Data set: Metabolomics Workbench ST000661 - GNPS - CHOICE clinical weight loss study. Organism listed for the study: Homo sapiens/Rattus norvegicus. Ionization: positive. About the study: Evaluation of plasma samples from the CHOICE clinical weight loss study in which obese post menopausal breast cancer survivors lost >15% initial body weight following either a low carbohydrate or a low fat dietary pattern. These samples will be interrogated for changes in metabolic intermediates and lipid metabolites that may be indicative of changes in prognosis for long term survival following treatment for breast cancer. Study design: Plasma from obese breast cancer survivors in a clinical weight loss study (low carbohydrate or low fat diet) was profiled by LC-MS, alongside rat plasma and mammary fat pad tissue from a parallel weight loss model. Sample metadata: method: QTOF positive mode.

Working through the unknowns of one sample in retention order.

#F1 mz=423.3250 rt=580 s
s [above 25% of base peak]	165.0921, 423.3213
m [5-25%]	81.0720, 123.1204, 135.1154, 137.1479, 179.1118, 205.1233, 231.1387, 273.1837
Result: By mass alone: 165.0921 C10H13O2+.

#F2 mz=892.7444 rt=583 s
s [above 25% of base peak]	577.5164, 593.5116 [C37H69O5+], 619.5264, 892.7449 [precursor]
m [5-25%]	571.4700 [C37H63O4+], 595.4698 [C39H63O4+], 597.4860 [C39H65O4+], 599.5013 [C39H67O4+], 623.5002, 875.7136 [C57H95O6+ loss of NH3]
Result: Composition C57H98NO6+; not identified further. Likely class: Glycerolipids. (p = 0.99)

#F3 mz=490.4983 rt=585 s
s [above 25% of base peak]	252.2687 [C17H34N+], 490.4958 [precursor]
w [below 5%]	83.0909, 95.0875, 135.1167, 195.0329, 240.2333, 251.2609, 448.3817
Result: Best ion formula, uncertain: C33H64NO+. (p = 0.59)

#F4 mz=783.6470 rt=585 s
s [above 25% of base peak]	783.6436 [precursor]
m [5-25%]	467.4078, 493.4244, 521.4545, 549.4853 [C33H66NaO4+], 577.5181
w [below 5%]	184.0751, 265.2545 [C18H33O+], 495.4406, 523.4738 [C33H63O4+]
Result: Best ion formula, uncertain: C48H88NaO6+. (p = 0.53)

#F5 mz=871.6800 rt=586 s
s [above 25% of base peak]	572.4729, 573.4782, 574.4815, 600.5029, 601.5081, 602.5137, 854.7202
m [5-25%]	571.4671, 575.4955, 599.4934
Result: Best ion formula, uncertain: C55H92NaO6+. This ion alone may not settle the call.

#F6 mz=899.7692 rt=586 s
s [above 25% of base peak]	605.5482 [C39H73O4+], 615.4968 [C39H67O5+], 617.5123 [C39H69O5+], 899.7662 [precursor]
m [5-25%]	277.2165 [C18H29O2+]
w [below 5%]	589.4843, 601.5145, 602.5202, 603.5361 [C39H71O4+], 643.5255
Result: Best ion formula, uncertain: C57H103O7+.

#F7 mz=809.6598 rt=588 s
s [above 25% of base peak]	493.4236, 495.4387, 547.4713, 575.5024, 603.5319 [C37H72NaO4+], 809.6600 [precursor]
m [5-25%]	519.4387, 521.4529 [C31H62NaO4+], 549.4825
w [below 5%]	263.2381 [C18H31O+]
Result: Best ion formula, uncertain: C50H90NaO6+.

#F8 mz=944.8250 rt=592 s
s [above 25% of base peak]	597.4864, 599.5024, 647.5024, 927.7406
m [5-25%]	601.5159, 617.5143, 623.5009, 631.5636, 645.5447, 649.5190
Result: Composition C59H110NO7+; not identified further. This scan alone may not settle the call.

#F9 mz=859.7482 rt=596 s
s [above 25% of base peak]	545.4554, 547.4691 [C30H63N2O6+], 599.4987 [C34H67N2O6+], 601.5133 [C34H69N2O6+], 859.7374
m [5-25%]	263.2377 [C18H31O+], 337.2747 [C21H37O3+], 548.4597, 573.4861, 827.7077
Result: Best ion formula, uncertain: C53H99N2O6+. This ion alone may not settle the call. (p = 0.81)

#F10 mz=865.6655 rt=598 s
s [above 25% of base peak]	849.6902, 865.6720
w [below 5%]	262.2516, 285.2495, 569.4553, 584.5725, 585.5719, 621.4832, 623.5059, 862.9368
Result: Best ion formula, uncertain: C53H94KO6+. This ion alone may not settle the call.

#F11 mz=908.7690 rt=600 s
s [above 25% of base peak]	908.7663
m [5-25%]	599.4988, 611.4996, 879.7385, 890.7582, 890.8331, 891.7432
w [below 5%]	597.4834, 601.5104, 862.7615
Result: Composition C58H102NO6+; not identified further.

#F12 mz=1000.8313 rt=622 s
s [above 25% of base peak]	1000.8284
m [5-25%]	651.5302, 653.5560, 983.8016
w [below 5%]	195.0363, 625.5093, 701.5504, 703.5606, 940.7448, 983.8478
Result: Composition C65H110NO6+; not identified further.

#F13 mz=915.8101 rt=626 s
s [above 25% of base peak]	599.4984 [C34H67N2O6+], 601.5142 [C34H69N2O6+], 603.5293 [C34H71N2O6+], 915.8096 [precursor]
m [5-25%]	263.2359 [C18H31O+], 265.2512, 339.2878, 602.5541 [C39H72NO3+], 627.5326, 883.7695
Result: Best ion formula, uncertain: C57H107N2O6+. This ion alone may not settle the call. (p = 0.81)

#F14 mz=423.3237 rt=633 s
s [above 25% of base peak]	165.0905 [C10H13O2+], 423.3246 [precursor]
m [5-25%]	81.0718, 191.1082, 203.1818, 205.1219 [C13H17O2+], 205.1900, 231.1374 [C15H19O2+], 299.2033, 341.2454
Result: Best ion formula, uncertain: C29H43O2+. This scan alone may not settle the call. (p = 0.77).
Possible structures (probability): Vatiquinone, CC(C)=CCCC(C)=CCCC(C)=CCCC(C)(O)CCC1=C(C)C(=O)C(C)=C(C)C1=O as [M+H-H2O]+ 0.23; CC(C)=CCCC(C)=CC=CC(C)=CCCC1(C)CCc2c(C)c(O)c(C)c(C)c2O1 as [M+H]+ 0.07; something else 0.70

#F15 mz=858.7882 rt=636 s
s [above 25% of base peak]	561.5228 [C37H69O3+], 841.7652 [C55H101O5+ loss of NH3]
m [5-25%]	509.4933 [C33H65O3+], 585.5208, 599.4922, 599.5156, 601.5186 [C39H69O4+]
w [below 5%]	563.5472, 613.4902, 613.5614
Result: Likely formula C55H100O5 ([M+NH4]+, ion C55H104NO5+). Likely class: Glycerolipids. (p = 0.76)
